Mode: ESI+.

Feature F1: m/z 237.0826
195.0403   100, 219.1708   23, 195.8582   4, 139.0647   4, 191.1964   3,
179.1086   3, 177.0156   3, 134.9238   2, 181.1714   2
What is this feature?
Probably not a sample metabolite as such: calcium adduct ion, CaC8H21O3S+. A better scan would help confirm this. It comes off at 13.5 min.

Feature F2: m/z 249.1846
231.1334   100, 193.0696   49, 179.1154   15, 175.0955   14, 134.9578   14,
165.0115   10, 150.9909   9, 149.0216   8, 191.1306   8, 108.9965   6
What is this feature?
Ion formula C16H25O2+; adduct and structure open. A better scan would help confirm this. Much of the strong signal is not assigned to this ion. It comes off at 13.7 min.

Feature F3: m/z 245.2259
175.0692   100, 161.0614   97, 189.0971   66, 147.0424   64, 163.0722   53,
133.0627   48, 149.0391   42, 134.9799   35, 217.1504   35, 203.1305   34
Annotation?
Ion formula C18H29+; adduct and structure open. A better scan would help confirm this. Much of the strong signal is not assigned to this ion. It comes off at 13.8 min.

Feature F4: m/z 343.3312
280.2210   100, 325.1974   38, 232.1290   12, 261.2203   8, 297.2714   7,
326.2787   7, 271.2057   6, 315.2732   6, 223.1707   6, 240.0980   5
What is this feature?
Tentative composition C20H43N2O2+. A better scan would help confirm this. It comes off at 13.9 min.

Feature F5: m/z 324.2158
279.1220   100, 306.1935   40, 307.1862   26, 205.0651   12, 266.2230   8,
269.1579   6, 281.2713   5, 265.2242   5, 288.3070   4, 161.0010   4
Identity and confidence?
Tentative composition C18H30NO4+. Much of the strong signal is not assigned to this ion. It comes off at 13.9 min.

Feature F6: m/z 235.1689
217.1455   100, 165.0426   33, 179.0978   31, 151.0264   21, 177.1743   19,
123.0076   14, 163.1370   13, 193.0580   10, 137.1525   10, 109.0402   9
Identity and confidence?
Ion formula C15H23O2+; adduct and structure open. A better scan would help confirm this. Much of the strong signal is not assigned to this ion. It comes off at 14.0 min.

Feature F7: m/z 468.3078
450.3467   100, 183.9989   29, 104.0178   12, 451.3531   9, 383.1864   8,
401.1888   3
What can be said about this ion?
Tentative composition C22H47NO7P+. A better scan would help confirm this. Much of the strong signal is not assigned to this ion. It comes off at 14.1 min.

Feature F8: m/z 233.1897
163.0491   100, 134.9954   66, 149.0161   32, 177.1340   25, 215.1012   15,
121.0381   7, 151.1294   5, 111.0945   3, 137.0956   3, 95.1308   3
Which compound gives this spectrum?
Ion formula C16H25O+; adduct and structure open. A better scan would help confirm this. Much of the strong signal is not assigned to this ion. It comes off at 14.1 min.

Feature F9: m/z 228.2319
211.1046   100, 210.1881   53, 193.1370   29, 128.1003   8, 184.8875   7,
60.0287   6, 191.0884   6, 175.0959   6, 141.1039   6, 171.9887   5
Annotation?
Tentative composition C14H30NO+. A better scan would help confirm this. It comes off at 14.1 min.

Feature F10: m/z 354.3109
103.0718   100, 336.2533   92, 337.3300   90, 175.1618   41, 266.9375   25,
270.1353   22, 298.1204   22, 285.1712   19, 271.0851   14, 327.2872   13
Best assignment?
Reads as siloxane background ion. A better scan would help confirm this. It comes off at 14.2 min.

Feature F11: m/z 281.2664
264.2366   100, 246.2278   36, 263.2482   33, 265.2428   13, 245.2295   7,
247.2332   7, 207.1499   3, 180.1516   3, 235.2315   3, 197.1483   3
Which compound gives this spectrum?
Tentative composition C18H34NO+. The selected precursor is its M+1 isotope peak. It comes off at 14.2 min.

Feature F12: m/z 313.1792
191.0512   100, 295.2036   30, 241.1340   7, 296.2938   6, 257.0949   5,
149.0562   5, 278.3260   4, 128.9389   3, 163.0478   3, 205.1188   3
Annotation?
Ion formula C20H25O3+; adduct and structure open. A better scan would help confirm this. Much of the strong signal is not assigned to this ion. It comes off at 14.3 min.

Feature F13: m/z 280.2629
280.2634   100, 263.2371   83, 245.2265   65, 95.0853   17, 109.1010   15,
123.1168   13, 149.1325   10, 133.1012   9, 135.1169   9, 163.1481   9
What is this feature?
Tentatively the lipid FA 18:2 amide (C18H33NO, [M+H]+). It comes off at 14.3 min.
Fragment ions: 280.2634: precursor | 263.2371: C18H31O+ (NH3 lost) | 245.2265: C18H29+ (H2O + NH3 lost) | 163.1481: C12H19+ (C6H15NO lost) | 149.1325: C11H17+ (C7H17NO lost) | 135.1169: C10H15+ (C8H19NO lost) | 133.1012: C10H13+ (C8H21NO lost) | 123.1168: C9H15+ (C9H19NO lost) | 109.1010: C8H13+ (C10H21NO lost) | 95.0853: C7H11+ (C11H23NO lost)

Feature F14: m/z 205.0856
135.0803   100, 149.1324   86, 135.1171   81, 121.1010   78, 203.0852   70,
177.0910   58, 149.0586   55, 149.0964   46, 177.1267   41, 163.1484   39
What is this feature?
Ion formula C12H13O3+; adduct and structure open. It comes off at 14.4 min.

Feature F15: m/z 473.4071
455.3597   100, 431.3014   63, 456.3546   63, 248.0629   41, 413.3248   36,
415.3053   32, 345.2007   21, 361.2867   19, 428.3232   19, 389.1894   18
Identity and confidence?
Tentative composition C28H54N2NaO2+. This ion alone may not settle the call. It comes off at 14.4 min.

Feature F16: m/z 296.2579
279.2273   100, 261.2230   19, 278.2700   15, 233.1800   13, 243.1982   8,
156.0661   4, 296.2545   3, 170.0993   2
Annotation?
Tentative composition C18H34NO2+. It comes off at 14.6 min.

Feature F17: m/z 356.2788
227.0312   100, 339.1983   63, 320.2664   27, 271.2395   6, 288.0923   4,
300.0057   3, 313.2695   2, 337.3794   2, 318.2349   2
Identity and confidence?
Ion formula C20H38NO4+; adduct and structure open. A better scan would help confirm this. Much of the strong signal is not assigned to this ion. It comes off at 14.7 min.

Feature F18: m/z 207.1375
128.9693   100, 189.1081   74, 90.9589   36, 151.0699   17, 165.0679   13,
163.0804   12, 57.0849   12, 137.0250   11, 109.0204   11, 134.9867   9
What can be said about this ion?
Ion formula C13H19O2+; adduct and structure open. A better scan would help confirm this. Much of the strong signal is not assigned to this ion. It comes off at 14.8 min.

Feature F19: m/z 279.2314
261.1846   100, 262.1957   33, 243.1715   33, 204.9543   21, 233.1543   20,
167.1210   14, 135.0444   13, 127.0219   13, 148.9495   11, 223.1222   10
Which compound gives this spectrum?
Ion formula C18H31O2+; adduct and structure open. A better scan would help confirm this. Much of the strong signal is not assigned to this ion. It comes off at 14.8 min.

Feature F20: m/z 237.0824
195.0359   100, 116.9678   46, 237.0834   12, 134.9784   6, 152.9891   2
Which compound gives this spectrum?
Probably not a sample metabolite as such: calcium adduct ion, CaC8H21O3S+. It comes off at 14.8 min.

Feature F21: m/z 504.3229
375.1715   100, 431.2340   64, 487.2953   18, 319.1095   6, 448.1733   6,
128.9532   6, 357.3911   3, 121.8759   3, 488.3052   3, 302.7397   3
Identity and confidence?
Tentative composition C29H47NO4P+. It comes off at 14.9 min.
Fragment ions: 487.2953: C29H44O4P+ (NH3 lost) | 431.2340: C25H36O4P+ (C4H11N lost) | 375.1715: C21H28O4P+ (C8H19N lost) | 319.1095: C17H20O4P+ (C12H27N lost)
Possible structures for C29H43O4P [M+NH4]+ (probability): CC(C)(C)c1cc2c(c(C(C)(C)C)c1)OP(=O)(O)Oc1c(cc(C(C)(C)C)cc1C(C)(C)C)C2 (47%) | not listed (53%)

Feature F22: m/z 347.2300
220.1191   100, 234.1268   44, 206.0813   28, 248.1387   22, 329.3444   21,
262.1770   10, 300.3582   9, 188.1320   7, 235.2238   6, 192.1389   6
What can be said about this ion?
Tentative composition C18H32N2NaO3+. This ion alone may not settle the call. It comes off at 15.0 min.

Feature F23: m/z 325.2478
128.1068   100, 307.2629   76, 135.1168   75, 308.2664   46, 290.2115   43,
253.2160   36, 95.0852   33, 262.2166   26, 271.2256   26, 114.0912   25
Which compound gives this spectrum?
Tentative composition C18H33N2O3+. A better scan would help confirm this. It comes off at 15.0 min.
Fragment ions: 290.2115: C18H28NO2+ (H2O + NH3 lost) | 271.2256: C16H31O3+ (C2H2N2 lost) | 262.2166: C17H28NO+ (CH5NO2 lost) | 253.2160: C16H29O2+ (C2H4N2O lost) | 135.1168: C10H15+ (C8H18N2O3 lost) | 128.1068: C7H14NO+ (C11H19NO2 lost) | 114.0912: C6H12NO+ | 95.0852: C7H11+

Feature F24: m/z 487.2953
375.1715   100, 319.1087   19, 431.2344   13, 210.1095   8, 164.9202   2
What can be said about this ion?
Tentatively CC(C)(C)c1cc2c(c(C(C)(C)C)c1)OP(=O)(O)Oc1c(cc(C(C)(C)C)cc1C(C)(C)C)C2 (C29H43O4P, [M+H]+). Class: Organic phosphoric acids and derivatives. It comes off at 15.0 min.
Fragment ions: 431.2344: C25H36O4P+ (C4H8 lost) | 375.1715: C21H28O4P+ (C8H16 lost) | 319.1087: C17H20O4P+ (C12H24 lost)
Possible structures for C29H43O4P [M+H]+ (probability): CC(C)(C)c1cc2c(c(C(C)(C)C)c1)OP(=O)(O)Oc1c(cc(C(C)(C)C)cc1C(C)(C)C)C2 (52%) | CC(C)(C)c1ccc2c(C(C)(C)C)c1Cc1c(C(C)(C)C)ccc(c1C(C)(C)C)OP(=O)(O)O2 (4%) | COP1(=O)Oc2c(cc(C(C)(C)C)cc2C(C)(C)C)-c2cc(C(C)(C)C)cc(C(C)(C)C)c2O1 (4%) | CC(C)(C)c1cc2c(c(C(C)(C)C)c1)Cc1c(cc(C(C)(C)C)cc1C(C)(C)C)OP(=O)(O)O2 (4%) | not listed (36%)

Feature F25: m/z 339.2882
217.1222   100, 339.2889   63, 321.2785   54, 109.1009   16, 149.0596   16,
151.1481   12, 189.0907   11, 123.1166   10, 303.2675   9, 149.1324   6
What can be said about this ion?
Ion formula C21H39O3+; adduct and structure open. It comes off at 15.1 min.

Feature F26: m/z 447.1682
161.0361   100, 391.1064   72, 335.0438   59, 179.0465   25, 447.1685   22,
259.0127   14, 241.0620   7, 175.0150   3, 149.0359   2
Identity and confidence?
Neutral losses: C4H8 to 391.1064. Tentative formulas, best first: C20H33O7P2+ (98% of fragment height); C25H29NaO4P+ (98% of fragment height). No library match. It comes off at 15.2 min.

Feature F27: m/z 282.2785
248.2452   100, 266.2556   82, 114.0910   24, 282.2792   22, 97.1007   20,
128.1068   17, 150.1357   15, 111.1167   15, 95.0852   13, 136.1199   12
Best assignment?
Ion formula C18H36NO+; adduct and structure open. Much of the strong signal is not assigned to this ion. It comes off at 15.2 min.

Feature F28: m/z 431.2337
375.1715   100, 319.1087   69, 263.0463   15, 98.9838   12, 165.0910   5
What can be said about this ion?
Neutral losses: C4H8 to 375.1715. Tentative formulas, best first: C25H36O4P+ (88% of fragment height). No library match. It comes off at 15.6 min.

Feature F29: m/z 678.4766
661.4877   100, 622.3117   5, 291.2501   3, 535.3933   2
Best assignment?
Ion formula C35H68NO11+; adduct and structure open. A better scan would help confirm this. Much of the strong signal is not assigned to this ion. It comes off at 15.7 min.

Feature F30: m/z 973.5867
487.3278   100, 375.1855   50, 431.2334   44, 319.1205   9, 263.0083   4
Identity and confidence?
Tentative composition C58H87O8P2+. A better scan would help confirm this. It comes off at 15.8 min.

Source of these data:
Species: Homo sapiens
Mass spectrometer: LTQ Orbitrap Velos
Treatment: mock infection
Material: Calu-3 2B4 cells
Time: 18 hours
Method: lipidomics, positive mode
Study: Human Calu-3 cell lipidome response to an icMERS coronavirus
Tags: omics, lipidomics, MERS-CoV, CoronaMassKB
